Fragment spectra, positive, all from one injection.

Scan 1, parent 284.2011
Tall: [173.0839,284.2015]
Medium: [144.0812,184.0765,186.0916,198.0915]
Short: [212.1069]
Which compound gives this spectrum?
Fragments: 198.0915 C13H12NO+, 186.0916 C12H12NO+, 184.0765 C12H10NO+, 144.0812 C10H10N+. [M+H]+ of C19H25NO; best candidate, uncertain: 3-methyl-2-[(E)-non-2-enyl]-1H-quinolin-4-one, CCCCCCC=CCc1[nH]c2ccccc2c(=O)c1C. Class: Quinolines and derivatives. It comes off at 824 s.
Ranked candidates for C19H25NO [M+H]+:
  3-methyl-2-[(E)-non-2-enyl]-1H-quinolin-4-one, CCCCCCC=CCc1[nH]c2ccccc2c(=O)c1C 60%
  2-methyl-3-[(Z)-non-2-enyl]-1H-quinolin-4-one, CCCCCCC=CCc1c(C)[nH]c2ccccc2c1=O 6%
  not listed 34%

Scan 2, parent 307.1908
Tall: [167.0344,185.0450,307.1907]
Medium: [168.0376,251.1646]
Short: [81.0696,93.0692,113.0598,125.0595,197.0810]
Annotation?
Main product ions: 251.1646 C15H23O3+, 167.0344 C8H7O4+, 113.0598 C6H9O2+. C18H27O4+; most likely C18H26O4 as [M+H]+. No structure assigned. It comes off at 820 s.
Ranked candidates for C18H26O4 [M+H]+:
  1-(2-hydroxy-5-propanoylfuran-3-yl)-2-methyldec-2-en-1-one, CCCCCCCC=C(C)C(=O)c1cc(C(=O)CC)oc1O 19%
  Iso-malleicyprol, CCCCCCCC=C(C)C(=O)c1cc(C2(O)CC2)oc1O 17%
  not listed 64%

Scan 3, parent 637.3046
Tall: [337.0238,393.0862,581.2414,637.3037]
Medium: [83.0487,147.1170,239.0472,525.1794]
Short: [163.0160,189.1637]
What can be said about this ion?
Peaks explained: 393.0862 C15H23O8P2+, 337.0238 C11H15O8P2+. [M+H]+ of C33H50O8P2; best candidate, uncertain: CC(C)(C)c1ccc(OP2(=O)OCC3(CO2)COP(=O)(Oc2ccc(C(C)(C)C)cc2C(C)(C)C)OC3)c(C(C)(C)C)c1. It comes off at 958 s.
Ranked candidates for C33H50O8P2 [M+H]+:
  CC(C)(C)c1ccc(OP2(=O)OCC3(CO2)COP(=O)(Oc2ccc(C(C)(C)C)cc2C(C)(C)C)OC3)c(C(C)(C)C)c1 63%
  not listed 37%

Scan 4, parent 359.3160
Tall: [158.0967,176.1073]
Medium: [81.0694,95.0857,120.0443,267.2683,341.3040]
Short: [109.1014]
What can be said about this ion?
Fragments: 267.2683 C18H35O+, 95.0857 C7H11+, 81.0694 C6H9+. The ion is C21H43O4+. Some main peaks are unassigned, so the spectrum may be mixed. It comes off at 992 s.

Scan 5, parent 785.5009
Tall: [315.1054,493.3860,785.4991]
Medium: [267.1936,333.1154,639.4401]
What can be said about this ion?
Peaks explained: 493.3860 C28H54NaO5+, 315.1054 C12H20NaO8+. Likely CCCCCCCCCCCC(CC(=O)O)OC(=O)CC(CCCCCCCCCCC)OC1OC(C)C(O)C(O)C1OC1OC(C)C(O)C(O)C1O or a close isomer (C40H74O13, [M+Na]+). It comes off at 1035 s.
Ranked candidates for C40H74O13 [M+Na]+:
  CCCCCCCCCCCC(CC(=O)O)OC(=O)CC(CCCCCCCCCCC)OC1OC(C)C(O)C(O)C1OC1OC(C)C(O)C(O)C1O 71%
  not listed 29%

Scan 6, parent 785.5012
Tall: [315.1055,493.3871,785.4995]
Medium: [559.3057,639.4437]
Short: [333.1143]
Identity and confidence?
Fragments: 639.4437 C34H64NaO9+, 493.3871 C28H54NaO5+, 315.1055 C12H20NaO8+. Likely CCCCCCCCCCCC(CC(=O)O)OC(=O)CC(CCCCCCCCCCC)OC1OC(C)C(O)C(O)C1OC1OC(C)C(O)C(O)C1O or a close isomer (C40H74O13, [M+Na]+). It comes off at 1050 s.
Ranked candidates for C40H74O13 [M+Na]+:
  CCCCCCCCCCCC(CC(=O)O)OC(=O)CC(CCCCCCCCCCC)OC1OC(C)C(O)C(O)C1OC1OC(C)C(O)C(O)C1O 71%
  not listed 29%

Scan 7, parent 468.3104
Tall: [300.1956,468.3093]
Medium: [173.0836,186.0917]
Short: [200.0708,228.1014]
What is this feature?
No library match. Formula candidates: C29H42NO4+ (100% of fragment height). The first would be C29H41NO4 as [M+H]+. It comes off at 907 s.

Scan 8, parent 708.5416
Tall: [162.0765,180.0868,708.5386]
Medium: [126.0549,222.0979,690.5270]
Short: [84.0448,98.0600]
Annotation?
Assigned ions: 222.0979 C8H16NO6+, 180.0868 C6H14NO5+, 162.0765 C6H12NO4+, 126.0549 C6H8NO2+. [M+H]+ of C41H73NO8; best candidate, uncertain: Bacteriohopanetetrol carbapseudopentose ether, CC(CCC(O)C(O)C(O)COC1C(N)C(O)C(O)C1(O)CO)C1CCC2(C)C1CCC1(C)C2CCC2C3(C)CCCC(C)(C)C3CCC21C. Class: Prenol lipids. It comes off at 861 s.
Ranked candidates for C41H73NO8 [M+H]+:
  Bacteriohopanetetrol carbapseudopentose ether, CC(CCC(O)C(O)C(O)COC1C(N)C(O)C(O)C1(O)CO)C1CCC2(C)C1CCC1(C)C2CCC2C3(C)CCCC(C)(C)C3CCC21C 64%
  Bacteriohopanetetrol glucosamine, CC(CCC(O)C(O)C(O)COC1OC(CO)C(O)C(O)C1N)C1CCC2(C)C1CCC1(C)C2CCC2C3(C)CCCC(C)(C)C3CCC21C 4%
  not listed 32%

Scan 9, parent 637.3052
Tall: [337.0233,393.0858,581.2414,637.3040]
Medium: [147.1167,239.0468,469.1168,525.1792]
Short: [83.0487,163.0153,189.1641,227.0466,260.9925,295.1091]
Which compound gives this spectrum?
Peaks explained: 581.2414 C29H43O8P2+, 393.0858 C15H23O8P2+, 337.0233 C11H15O8P2+. [M+H]+ of C33H50O8P2; best candidate, uncertain: CC(C)(C)c1ccc(OP2(=O)OCC3(CO2)COP(=O)(Oc2ccc(C(C)(C)C)cc2C(C)(C)C)OC3)c(C(C)(C)C)c1. It comes off at 944 s.
Ranked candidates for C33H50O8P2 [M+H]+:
  CC(C)(C)c1ccc(OP2(=O)OCC3(CO2)COP(=O)(Oc2ccc(C(C)(C)C)cc2C(C)(C)C)OC3)c(C(C)(C)C)c1 64%
  not listed 36%

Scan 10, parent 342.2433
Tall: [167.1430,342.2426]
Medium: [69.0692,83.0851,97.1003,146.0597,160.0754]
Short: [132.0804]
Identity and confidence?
Assigned ions: 167.1430 C11H19O+, 160.0754 C10H10NO+, 146.0597 C9H8NO+, 97.1003 C7H13+, 83.0851 C6H11+, 69.0692 C5H9+. C22H32NO2+; most likely C22H31NO2 as [M+H]+. No structure assigned. It comes off at 960 s.

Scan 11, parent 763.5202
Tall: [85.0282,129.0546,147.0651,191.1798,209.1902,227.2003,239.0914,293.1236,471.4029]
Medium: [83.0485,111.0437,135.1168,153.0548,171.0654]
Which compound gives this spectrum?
Peaks explained: 293.1236 C12H21O8+, 239.0914 C12H15O5+, 227.2003 C14H27O2+, 209.1902 C14H25O+, 191.1798 C14H23+, 129.0546 C6H9O3+. [M+H]+ of C40H74O13; a weak lead is CCCCCCCCCCCC(CC(=O)O)OC(=O)CC(CCCCCCCCCCC)OC1OC(C)C(O)C(O)C1OC1OC(C)C(O)C(O)C1O or something close to it. It comes off at 1051 s.
Ranked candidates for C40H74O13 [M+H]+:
  CCCCCCCCCCCC(CC(=O)O)OC(=O)CC(CCCCCCCCCCC)OC1OC(C)C(O)C(O)C1OC1OC(C)C(O)C(O)C1O 52%
  not listed 48%

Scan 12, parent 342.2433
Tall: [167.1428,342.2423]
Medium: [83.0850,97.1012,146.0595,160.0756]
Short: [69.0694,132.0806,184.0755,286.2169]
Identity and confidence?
Fragment formulas: 167.1428 C11H19O+, 146.0595 C9H8NO+, 83.0850 C6H11+. C22H32NO2+; most likely C22H31NO2 as [M+H]+. No structure assigned. It comes off at 959 s.

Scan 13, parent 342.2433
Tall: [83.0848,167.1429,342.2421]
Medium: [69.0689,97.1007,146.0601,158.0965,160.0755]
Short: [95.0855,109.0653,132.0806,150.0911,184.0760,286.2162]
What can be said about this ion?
C22H32NO2+; most likely C22H31NO2 as [M+H]+. No structure assigned. It comes off at 957 s.

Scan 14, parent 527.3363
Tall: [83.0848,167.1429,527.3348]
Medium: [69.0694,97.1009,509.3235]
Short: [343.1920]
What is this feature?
C32H47O6+; most likely C32H46O6 as [M+H]+. No structure assigned. It comes off at 953 s.

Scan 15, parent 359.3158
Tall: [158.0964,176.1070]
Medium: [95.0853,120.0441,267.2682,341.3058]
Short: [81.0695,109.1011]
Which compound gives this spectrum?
Assigned ions: 341.3058 C21H41O3+, 267.2682 C18H35O+, 95.0853 C7H11+, 81.0695 C6H9+. The ion is C21H43O4+. Some main peaks are unassigned, so the spectrum may be mixed. It comes off at 991 s.

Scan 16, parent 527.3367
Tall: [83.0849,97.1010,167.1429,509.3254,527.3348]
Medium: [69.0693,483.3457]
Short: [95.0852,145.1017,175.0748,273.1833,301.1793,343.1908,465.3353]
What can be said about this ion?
C32H47O6+; most likely C32H46O6 as [M+H]+. No structure assigned. It comes off at 939 s.

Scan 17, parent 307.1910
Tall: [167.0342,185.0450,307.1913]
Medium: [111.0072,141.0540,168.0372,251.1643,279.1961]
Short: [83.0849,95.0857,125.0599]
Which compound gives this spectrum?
Fragments: 279.1961 C17H27O3+, 167.0342 C8H7O4+. C18H27O4+; most likely C18H26O4 as [M+H]+. No structure assigned. It comes off at 819 s.
Ranked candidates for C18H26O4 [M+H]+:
  1-(2-hydroxy-5-propanoylfuran-3-yl)-2-methyldec-2-en-1-one, CCCCCCCC=C(C)C(=O)c1cc(C(=O)CC)oc1O 19%
  Iso-malleicyprol, CCCCCCCC=C(C)C(=O)c1cc(C2(O)CC2)oc1O 17%
  not listed 64%

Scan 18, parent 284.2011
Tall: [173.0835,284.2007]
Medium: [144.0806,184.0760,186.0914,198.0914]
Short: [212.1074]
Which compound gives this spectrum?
Main product ions: 198.0914 C13H12NO+, 186.0914 C12H12NO+, 184.0760 C12H10NO+. [M+H]+ of C19H25NO; best candidate, uncertain: 3-methyl-2-[(E)-non-2-enyl]-1H-quinolin-4-one, CCCCCCC=CCc1[nH]c2ccccc2c(=O)c1C. It comes off at 842 s.
Ranked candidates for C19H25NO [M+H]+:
  3-methyl-2-[(E)-non-2-enyl]-1H-quinolin-4-one, CCCCCCC=CCc1[nH]c2ccccc2c(=O)c1C 60%
  2-methyl-3-[(Z)-non-2-enyl]-1H-quinolin-4-one, CCCCCCC=CCc1c(C)[nH]c2ccccc2c1=O 6%
  not listed 34%

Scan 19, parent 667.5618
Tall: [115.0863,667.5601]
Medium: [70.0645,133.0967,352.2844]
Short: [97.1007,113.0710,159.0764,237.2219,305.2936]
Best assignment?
Assigned ions: 352.2844 C21H38NO3+, 159.0764 C6H11N2O3+, 133.0967 C5H13N2O2+, 115.0863 C5H11N2O+, 70.0645 C4H8N+. Tentative composition C39H75N2O6+. Class: Carboxylic acids and derivatives. It comes off at 1060 s.

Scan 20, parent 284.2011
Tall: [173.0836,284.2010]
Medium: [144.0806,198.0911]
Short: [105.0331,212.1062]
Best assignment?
Assigned ions: 198.0911 C13H12NO+, 144.0806 C10H10N+. [M+H]+ of C19H25NO; a weak lead is 3-methyl-2-[(E)-non-2-enyl]-1H-quinolin-4-one, CCCCCCC=CCc1[nH]c2ccccc2c(=O)c1C or something close to it. It comes off at 840 s.
Ranked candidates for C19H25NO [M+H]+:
  3-methyl-2-[(E)-non-2-enyl]-1H-quinolin-4-one, CCCCCCC=CCc1[nH]c2ccccc2c(=O)c1C 30%
  not listed 70%

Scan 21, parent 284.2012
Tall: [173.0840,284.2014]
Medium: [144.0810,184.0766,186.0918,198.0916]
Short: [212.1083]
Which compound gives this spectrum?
Assigned ions: 198.0916 C13H12NO+, 186.0918 C12H12NO+, 184.0766 C12H10NO+. [M+H]+ of C19H25NO; best candidate, uncertain: 3-methyl-2-[(E)-non-2-enyl]-1H-quinolin-4-one, CCCCCCC=CCc1[nH]c2ccccc2c(=O)c1C. It comes off at 810 s.
Ranked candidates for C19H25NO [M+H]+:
  3-methyl-2-[(E)-non-2-enyl]-1H-quinolin-4-one, CCCCCCC=CCc1[nH]c2ccccc2c(=O)c1C 61%
  2-methyl-3-[(Z)-non-2-enyl]-1H-quinolin-4-one, CCCCCCC=CCc1c(C)[nH]c2ccccc2c1=O 6%
  not listed 33%

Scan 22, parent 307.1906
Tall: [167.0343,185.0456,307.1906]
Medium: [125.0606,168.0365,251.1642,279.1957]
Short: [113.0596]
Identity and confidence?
Fragments: 279.1957 C17H27O3+, 251.1642 C15H23O3+, 167.0343 C8H7O4+, 125.0606 C7H9O2+. Tentative composition C18H27O4+. It comes off at 822 s.
Ranked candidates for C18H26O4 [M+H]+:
  Iso-malleicyprol, CCCCCCCC=C(C)C(=O)c1cc(C2(O)CC2)oc1O 8%
  1-(2-hydroxy-5-propanoylfuran-3-yl)-2-methyldec-2-en-1-one, CCCCCCCC=C(C)C(=O)c1cc(C(=O)CC)oc1O 8%
  not listed 84%

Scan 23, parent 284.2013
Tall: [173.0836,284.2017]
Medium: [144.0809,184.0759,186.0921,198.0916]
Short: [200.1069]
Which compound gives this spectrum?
Fragments: 200.1069 C13H14NO+, 198.0916 C13H12NO+, 186.0921 C12H12NO+, 184.0759 C12H10NO+, 144.0809 C10H10N+. [M+H]+ of C19H25NO; best candidate, uncertain: 3-methyl-2-[(E)-non-2-enyl]-1H-quinolin-4-one, CCCCCCC=CCc1[nH]c2ccccc2c(=O)c1C. It comes off at 827 s.
Ranked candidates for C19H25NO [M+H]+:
  3-methyl-2-[(E)-non-2-enyl]-1H-quinolin-4-one, CCCCCCC=CCc1[nH]c2ccccc2c(=O)c1C 61%
  2-methyl-3-[(Z)-non-2-enyl]-1H-quinolin-4-one, CCCCCCC=CCc1c(C)[nH]c2ccccc2c1=O 6%
  not listed 33%

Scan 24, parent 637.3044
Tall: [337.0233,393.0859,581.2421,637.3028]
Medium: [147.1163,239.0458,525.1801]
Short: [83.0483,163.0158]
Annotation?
Fragment formulas: 581.2421 C29H43O8P2+, 393.0859 C15H23O8P2+, 337.0233 C11H15O8P2+, 147.1163 C11H15+. [M+H]+ of C33H50O8P2; best candidate, uncertain: CC(C)(C)c1ccc(OP2(=O)OCC3(CO2)COP(=O)(Oc2ccc(C(C)(C)C)cc2C(C)(C)C)OC3)c(C(C)(C)C)c1. It comes off at 965 s.
Ranked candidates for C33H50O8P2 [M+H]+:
  CC(C)(C)c1ccc(OP2(=O)OCC3(CO2)COP(=O)(Oc2ccc(C(C)(C)C)cc2C(C)(C)C)OC3)c(C(C)(C)C)c1 64%
  not listed 36%

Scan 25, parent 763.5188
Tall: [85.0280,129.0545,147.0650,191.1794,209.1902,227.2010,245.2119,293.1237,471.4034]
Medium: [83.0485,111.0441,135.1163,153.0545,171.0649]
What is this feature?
[M+H]+ of C40H74O13; a weak lead is CCCCCCCCCCCC(CC(=O)O)OC(=O)CC(CCCCCCCCCCC)OC1OC(C)C(O)C(O)C1OC1OC(C)C(O)C(O)C1O or something close to it. Class: Fatty Acyls. It comes off at 1038 s.
Ranked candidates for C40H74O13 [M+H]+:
  CCCCCCCCCCCC(CC(=O)O)OC(=O)CC(CCCCCCCCCCC)OC1OC(C)C(O)C(O)C1OC1OC(C)C(O)C(O)C1O 53%
  not listed 47%

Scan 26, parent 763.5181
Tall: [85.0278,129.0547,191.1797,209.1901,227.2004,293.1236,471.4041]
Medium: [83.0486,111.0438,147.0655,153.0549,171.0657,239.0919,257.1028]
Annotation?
Assigned ions: 293.1236 C12H21O8+, 209.1901 C14H25O+. [M+H]+ of C40H74O13; a weak lead is CCCCCCCCCCCC(CC(=O)O)OC(=O)CC(CCCCCCCCCCC)OC1OC(C)C(O)C(O)C1OC1OC(C)C(O)C(O)C1O or something close to it. Class: Fatty Acyls. It comes off at 1053 s.
Ranked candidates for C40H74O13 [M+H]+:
  CCCCCCCCCCCC(CC(=O)O)OC(=O)CC(CCCCCCCCCCC)OC1OC(C)C(O)C(O)C1OC1OC(C)C(O)C(O)C1O 53%
  not listed 47%

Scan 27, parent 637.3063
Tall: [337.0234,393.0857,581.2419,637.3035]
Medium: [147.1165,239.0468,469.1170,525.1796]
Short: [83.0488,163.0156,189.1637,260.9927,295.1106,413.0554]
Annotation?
Fragment formulas: 581.2419 C29H43O8P2+, 525.1796 C25H35O8P2+, 393.0857 C15H23O8P2+, 337.0234 C11H15O8P2+. [M+H]+ of C33H50O8P2; best candidate, uncertain: CC(C)(C)c1ccc(OP2(=O)OCC3(CO2)COP(=O)(Oc2ccc(C(C)(C)C)cc2C(C)(C)C)OC3)c(C(C)(C)C)c1. It comes off at 942 s.
Ranked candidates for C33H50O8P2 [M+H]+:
  CC(C)(C)c1ccc(OP2(=O)OCC3(CO2)COP(=O)(Oc2ccc(C(C)(C)C)cc2C(C)(C)C)OC3)c(C(C)(C)C)c1 64%
  not listed 36%

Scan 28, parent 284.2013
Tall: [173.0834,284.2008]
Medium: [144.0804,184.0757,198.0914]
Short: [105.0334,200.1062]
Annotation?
Main product ions: 198.0914 C13H12NO+, 184.0757 C12H10NO+, 144.0804 C10H10N+. [M+H]+ of C19H25NO; a weak lead is 3-methyl-2-[(E)-non-2-enyl]-1H-quinolin-4-one, CCCCCCC=CCc1[nH]c2ccccc2c(=O)c1C or something close to it. It comes off at 839 s.
Ranked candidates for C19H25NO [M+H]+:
  3-methyl-2-[(E)-non-2-enyl]-1H-quinolin-4-one, CCCCCCC=CCc1[nH]c2ccccc2c(=O)c1C 29%
  not listed 71%

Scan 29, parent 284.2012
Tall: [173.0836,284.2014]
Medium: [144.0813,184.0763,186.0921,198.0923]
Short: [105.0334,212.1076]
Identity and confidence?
Fragments: 198.0923 C13H12NO+, 184.0763 C12H10NO+, 144.0813 C10H10N+. [M+H]+ of C19H25NO; best candidate, uncertain: 3-methyl-2-[(E)-non-2-enyl]-1H-quinolin-4-one, CCCCCCC=CCc1[nH]c2ccccc2c(=O)c1C. It comes off at 826 s.
Ranked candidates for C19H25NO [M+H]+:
  3-methyl-2-[(E)-non-2-enyl]-1H-quinolin-4-one, CCCCCCC=CCc1[nH]c2ccccc2c(=O)c1C 60%
  2-methyl-3-[(Z)-non-2-enyl]-1H-quinolin-4-one, CCCCCCC=CCc1c(C)[nH]c2ccccc2c1=O 6%
  not listed 34%

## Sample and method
Sample origin: Burkholderia thailandensis
Instrument: impact II
Preparation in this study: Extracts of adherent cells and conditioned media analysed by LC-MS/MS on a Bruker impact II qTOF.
Material: bacterial culture extract
Strain: E264
Study: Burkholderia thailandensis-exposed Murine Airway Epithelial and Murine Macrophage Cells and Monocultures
